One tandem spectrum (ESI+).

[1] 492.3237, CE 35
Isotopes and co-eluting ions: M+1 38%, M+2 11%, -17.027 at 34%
215.0745 [999]
363.1717 [788] "C20H28O4P+ loss of C8H19N"
251.0468 [568] "C12H12O4P+"
419.2351 [503] "C24H36O4P+ loss of C4H11N"
307.1088 [438]
475.2966 [386] "C28H44O4P+ loss of NH3"
215.0643 [190]
75.0721 [108]
251.1714 [105]
470.4011 [97]
57.0705 [96] "C4H9+"
137.1678 [96]
361.3148 [96]
151.8844 [95]
Call: Likely formula C28H43O4P ([M+NH4]+, ion C28H47NO4P+). Retention time: 34 s.
Ranked candidates for C28H43O4P [M+NH4]+: bis(2,4-ditert-butylphenyl) hydrogen phosphate, CC(C)(C)c1ccc(OP(=O)(O)Oc2ccc(C(C)(C)C)cc2C(C)(C)C)c(C(C)(C)C)c1, p=18% | bis(2,6-ditert-butylphenyl) hydrogen phosphate, CC(C)(C)c1cccc(C(C)(C)C)c1OP(=O)(O)Oc1c(C(C)(C)C)cccc1C(C)(C)C, p=9% | CC(C)(C)CC(C)(C)c1ccc(OP(=O)(O)Oc2ccc(C(C)(C)CC(C)(C)C)cc2)cc1, p=4% | bis(3,5-ditert-butylphenyl) hydrogen phosphate, CC(C)(C)c1cc(OP(=O)(O)Oc2cc(C(C)(C)C)cc(C(C)(C)C)c2)cc(C(C)(C)C)c1, p=3% | something else, p=66%

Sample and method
Acquired on: Q Exactive
Latitude and longitude as deposited: 48.15 N, 123.01 W
Method: HILIC positive mode DDA
Material: marine particulate matter on filter
Dose: 90 nM
Setting: Puget Sound seawater, 8 m depth, summer
Treatment: 13C7,15N-labelled homarine
Time: 48 hours
Study: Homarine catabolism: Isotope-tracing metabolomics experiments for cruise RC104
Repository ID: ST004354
